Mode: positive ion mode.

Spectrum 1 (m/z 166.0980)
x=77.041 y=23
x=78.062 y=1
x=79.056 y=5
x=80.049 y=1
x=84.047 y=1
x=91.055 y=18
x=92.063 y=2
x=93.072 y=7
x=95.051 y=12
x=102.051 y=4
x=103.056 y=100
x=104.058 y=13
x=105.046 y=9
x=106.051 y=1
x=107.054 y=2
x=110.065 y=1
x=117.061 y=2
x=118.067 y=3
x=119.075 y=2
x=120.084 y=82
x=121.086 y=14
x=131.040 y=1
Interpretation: Best ion formula, uncertain: C8H12N3O+. A better scan would help confirm this. Some main peaks are unassigned, so the spectrum may be mixed. Observed at 37 s.

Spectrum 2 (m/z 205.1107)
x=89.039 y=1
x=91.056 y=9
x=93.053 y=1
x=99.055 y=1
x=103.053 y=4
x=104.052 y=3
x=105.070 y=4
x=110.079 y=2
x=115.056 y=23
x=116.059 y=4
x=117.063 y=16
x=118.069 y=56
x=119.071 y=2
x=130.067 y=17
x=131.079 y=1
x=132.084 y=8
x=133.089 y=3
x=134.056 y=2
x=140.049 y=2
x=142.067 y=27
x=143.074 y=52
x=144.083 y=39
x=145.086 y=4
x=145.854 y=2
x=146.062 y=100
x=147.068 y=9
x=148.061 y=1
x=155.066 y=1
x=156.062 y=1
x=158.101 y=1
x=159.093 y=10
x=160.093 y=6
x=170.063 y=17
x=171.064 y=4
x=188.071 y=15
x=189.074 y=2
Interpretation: Reads as calcium adduct ion (CaC6H19N3O2+). Observed at 108 s.

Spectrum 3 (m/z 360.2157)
x=70.067 y=16 [C4H8N+]
x=104.055 y=17
x=105.056 y=2
x=106.051 y=2
x=116.077 y=4
x=120.086 y=2
x=129.107 y=2
x=142.069 y=2
x=153.102 y=2
x=170.069 y=2
x=174.116 y=3
x=181.098 y=6
x=182.103 y=2
x=183.155 y=12
x=184.087 y=2
x=185.108 y=2
x=197.135 y=2
x=201.109 y=9
x=217.136 y=9
x=218.136 y=3
x=229.157 y=100 [C16H21O+]
x=230.157 y=12 [C15H20NO+]
x=233.131 y=2
x=239.137 y=3
x=243.066 y=2
x=243.136 y=2
x=246.106 y=2
x=247.117 y=5
x=249.095 y=2
x=252.092 y=2
x=263.144 y=3
x=285.742 y=2
x=291.155 y=2
x=301.091 y=3
x=312.193 y=4 [C20H26NO2+ (CH4O2 lost)]
x=343.167 y=2
Interpretation: Best ion formula, uncertain: C21H30NO4+. A better scan would help confirm this. Observed at 139 s.

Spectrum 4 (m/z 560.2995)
x=70.067 y=2
x=81.037 y=1
x=115.090 y=1
x=120.084 y=5
x=131.048 y=1
x=141.103 y=12 [C7H13N2O+]
x=148.056 y=2
x=169.101 y=26 [C13H13+]
x=170.103 y=2
x=174.132 y=1
x=213.134 y=1
x=217.138 y=7
x=218.140 y=2
x=223.150 y=1
x=227.115 y=2
x=229.111 y=2
x=245.117 y=100 [C15H17O3+]
x=246.119 y=12
x=247.122 y=1
x=263.132 y=1
x=270.157 y=2
x=288.171 y=1
x=298.154 y=3
x=299.158 y=2
x=316.165 y=7 [C12H22N5O5+]
x=317.168 y=2
x=324.172 y=1
x=338.179 y=1
x=348.203 y=1
x=360.198 y=2
x=361.187 y=2
x=376.182 y=1
x=392.185 y=4
x=393.186 y=1
x=473.212 y=1
x=489.238 y=2
Interpretation: Best ion formula, uncertain: C24H42N5O10+. A better scan would help confirm this. Observed at 142 s.
Ranked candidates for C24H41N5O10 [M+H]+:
- CCC(C)C(NC(=O)C(CCC(=O)O)NC(=O)C(N)C(C)O)C(=O)N1CCCC1C(=O)NC(C(=O)O)C(C)O (in silico), p=8%
- CC(C)CC(NC(=O)C(CCC(=O)O)NC(=O)C(N)C(C)O)C(=O)N1CCCC1C(=O)NC(C(=O)O)C(C)O (in silico), p=5%
- none of these, p=87%

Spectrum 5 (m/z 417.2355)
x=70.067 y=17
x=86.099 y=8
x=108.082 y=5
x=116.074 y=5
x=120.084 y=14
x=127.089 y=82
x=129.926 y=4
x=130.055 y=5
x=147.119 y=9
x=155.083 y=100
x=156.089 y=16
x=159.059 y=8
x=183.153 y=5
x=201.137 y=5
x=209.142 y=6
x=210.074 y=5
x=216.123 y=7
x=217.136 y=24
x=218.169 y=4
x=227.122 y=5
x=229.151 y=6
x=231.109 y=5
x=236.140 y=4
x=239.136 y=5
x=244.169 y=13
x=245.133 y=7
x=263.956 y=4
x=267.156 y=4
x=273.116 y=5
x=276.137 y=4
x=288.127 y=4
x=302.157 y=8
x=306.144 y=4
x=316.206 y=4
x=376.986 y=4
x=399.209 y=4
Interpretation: Best ion formula, uncertain: C18H33N4O7+. The call may need more than this one scan. Some main peaks are unassigned, so the spectrum may be mixed. Observed at 148 s.

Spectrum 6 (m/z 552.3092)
x=86.099 y=14
x=110.070 y=16 [C5H8N3+]
x=130.072 y=16
x=135.076 y=10 [C4H11N2O3+]
x=149.066 y=11
x=155.083 y=21
x=183.153 y=32
x=199.189 y=8
x=211.150 y=49 [C16H19+]
x=213.118 y=9 [C5H17N4O5+]
x=217.135 y=10 [C13H17N2O+]
x=224.103 y=10 [C10H14N3O3+]
x=229.156 y=36
x=234.107 y=8 [C8H16N3O5+]
x=244.164 y=12 [C11H22N3O3+]
x=284.117 y=10
x=285.149 y=8 [C18H21O3+]
x=306.122 y=11
x=313.154 y=8
x=314.215 y=10
x=324.141 y=12
x=327.158 y=12
x=339.211 y=11
x=342.150 y=22
x=365.218 y=16
x=386.200 y=8
x=393.297 y=8
x=417.211 y=9 [C21H29N4O5+]
x=437.213 y=12
x=438.226 y=12
x=439.200 y=100 [C23H27N4O5+]
x=440.208 y=29
x=461.225 y=11 [C24H33N2O7+ (C2H9N3O lost)]
x=485.267 y=8
x=505.309 y=9
x=537.647 y=11
Interpretation: Best ion formula, uncertain: C26H42N5O8+. The call may need more than this one scan. Observed at 175 s.

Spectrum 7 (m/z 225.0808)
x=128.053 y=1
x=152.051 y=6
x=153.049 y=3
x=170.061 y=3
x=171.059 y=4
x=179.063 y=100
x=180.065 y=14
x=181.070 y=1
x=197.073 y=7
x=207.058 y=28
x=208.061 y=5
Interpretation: Best ion formula, uncertain: C12H9N4O+. Some main peaks are unassigned, so the spectrum may be mixed. Observed at 205 s.

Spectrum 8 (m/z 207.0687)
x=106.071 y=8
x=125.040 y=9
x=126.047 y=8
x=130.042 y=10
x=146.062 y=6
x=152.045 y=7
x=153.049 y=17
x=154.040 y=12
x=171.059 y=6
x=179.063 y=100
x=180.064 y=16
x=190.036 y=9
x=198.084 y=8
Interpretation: Reads as calcium adduct ion (CaC6H14N3ONa+). Observed at 206 s.

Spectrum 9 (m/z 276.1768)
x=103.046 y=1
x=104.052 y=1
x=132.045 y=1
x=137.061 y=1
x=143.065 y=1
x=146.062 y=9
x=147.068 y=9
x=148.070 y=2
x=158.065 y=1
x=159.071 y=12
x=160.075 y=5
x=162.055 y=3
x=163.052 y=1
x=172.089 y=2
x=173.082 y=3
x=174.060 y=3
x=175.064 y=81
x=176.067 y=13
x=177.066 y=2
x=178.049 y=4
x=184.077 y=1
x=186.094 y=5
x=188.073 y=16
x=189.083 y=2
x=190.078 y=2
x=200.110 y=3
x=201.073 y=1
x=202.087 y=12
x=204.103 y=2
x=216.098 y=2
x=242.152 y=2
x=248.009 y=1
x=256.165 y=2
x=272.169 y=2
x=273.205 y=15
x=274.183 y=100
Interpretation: Reads as calcium adduct ion (CaC16H28O+). Observed at 255 s.

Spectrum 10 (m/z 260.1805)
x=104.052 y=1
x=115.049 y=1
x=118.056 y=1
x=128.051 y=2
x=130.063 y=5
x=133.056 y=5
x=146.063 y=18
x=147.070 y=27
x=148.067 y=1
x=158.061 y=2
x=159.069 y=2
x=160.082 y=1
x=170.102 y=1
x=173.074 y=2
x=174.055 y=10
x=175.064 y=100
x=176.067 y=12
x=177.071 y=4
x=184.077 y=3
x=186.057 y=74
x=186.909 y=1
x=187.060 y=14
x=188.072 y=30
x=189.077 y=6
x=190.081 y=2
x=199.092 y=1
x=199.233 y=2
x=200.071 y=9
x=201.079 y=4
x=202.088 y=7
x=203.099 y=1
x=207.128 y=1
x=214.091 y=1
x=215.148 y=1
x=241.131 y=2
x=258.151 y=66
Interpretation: Reads as calcium adduct ion (CaC11H28N2O2+). Observed at 262 s.

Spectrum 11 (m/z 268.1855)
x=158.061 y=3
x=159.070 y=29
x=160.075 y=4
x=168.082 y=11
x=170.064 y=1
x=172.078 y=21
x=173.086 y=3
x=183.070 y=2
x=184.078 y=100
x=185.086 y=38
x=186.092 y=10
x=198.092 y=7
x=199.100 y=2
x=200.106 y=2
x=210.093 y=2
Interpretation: Reads as calcium adduct ion (CaC13H28N2O+). Observed at 264 s.

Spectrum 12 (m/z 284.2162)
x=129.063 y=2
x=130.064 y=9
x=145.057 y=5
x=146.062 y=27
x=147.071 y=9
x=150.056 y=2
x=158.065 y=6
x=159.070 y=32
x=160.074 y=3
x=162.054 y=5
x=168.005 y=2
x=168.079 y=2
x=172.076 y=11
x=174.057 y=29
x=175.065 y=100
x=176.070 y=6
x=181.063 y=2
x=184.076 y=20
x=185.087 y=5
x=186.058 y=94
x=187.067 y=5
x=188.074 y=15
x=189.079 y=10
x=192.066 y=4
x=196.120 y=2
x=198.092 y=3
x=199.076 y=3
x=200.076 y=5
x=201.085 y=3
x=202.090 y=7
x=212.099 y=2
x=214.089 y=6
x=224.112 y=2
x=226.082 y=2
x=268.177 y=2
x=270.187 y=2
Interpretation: Reads as calcium adduct ion (CaC14H32N2O+). A better scan would help confirm this. Observed at 277 s.

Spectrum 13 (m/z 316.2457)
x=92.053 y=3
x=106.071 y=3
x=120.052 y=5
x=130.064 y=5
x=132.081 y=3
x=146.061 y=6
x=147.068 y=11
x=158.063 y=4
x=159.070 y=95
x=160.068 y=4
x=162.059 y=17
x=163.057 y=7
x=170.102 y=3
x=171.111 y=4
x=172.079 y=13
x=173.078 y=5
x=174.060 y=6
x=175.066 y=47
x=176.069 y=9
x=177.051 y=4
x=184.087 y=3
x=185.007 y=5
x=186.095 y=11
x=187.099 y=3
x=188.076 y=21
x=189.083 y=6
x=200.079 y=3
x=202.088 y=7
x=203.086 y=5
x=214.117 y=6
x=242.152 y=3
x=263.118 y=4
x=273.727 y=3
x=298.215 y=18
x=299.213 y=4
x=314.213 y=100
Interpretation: Reads as calcium adduct ion (CaC15H36N2O2+). Observed at 309 s.

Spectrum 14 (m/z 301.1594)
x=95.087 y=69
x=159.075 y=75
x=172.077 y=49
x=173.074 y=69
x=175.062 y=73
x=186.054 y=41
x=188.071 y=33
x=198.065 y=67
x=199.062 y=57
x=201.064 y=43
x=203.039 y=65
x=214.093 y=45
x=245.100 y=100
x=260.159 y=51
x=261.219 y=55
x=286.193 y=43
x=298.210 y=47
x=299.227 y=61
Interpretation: Best ion formula, uncertain: C20H22NaO+. This ion alone may not settle the call. Observed at 316 s.

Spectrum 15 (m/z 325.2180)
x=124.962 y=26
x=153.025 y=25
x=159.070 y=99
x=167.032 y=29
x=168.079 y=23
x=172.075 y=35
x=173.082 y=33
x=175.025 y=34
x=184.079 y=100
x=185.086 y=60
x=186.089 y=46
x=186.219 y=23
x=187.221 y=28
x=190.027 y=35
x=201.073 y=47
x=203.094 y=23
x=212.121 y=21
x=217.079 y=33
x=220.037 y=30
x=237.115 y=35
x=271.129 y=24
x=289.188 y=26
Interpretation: Best ion formula, uncertain: C22H29O2+. This ion alone may not settle the call. Some main peaks are unassigned, so the spectrum may be mixed. Observed at 339 s.

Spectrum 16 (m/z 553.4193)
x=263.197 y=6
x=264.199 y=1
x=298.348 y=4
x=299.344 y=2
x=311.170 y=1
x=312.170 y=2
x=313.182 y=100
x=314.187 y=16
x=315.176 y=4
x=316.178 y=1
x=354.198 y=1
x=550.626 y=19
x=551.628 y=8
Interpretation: Best ion formula, uncertain: C34H58NaO4+. A better scan would help confirm this. Some main peaks are unassigned, so the spectrum may be mixed. Observed at 459 s.

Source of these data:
Species: Pseudomonas aeruginosa
MS platform: microTOF LC
Strain: PA14
Extract: ethyl acetate/methanol
Genotype: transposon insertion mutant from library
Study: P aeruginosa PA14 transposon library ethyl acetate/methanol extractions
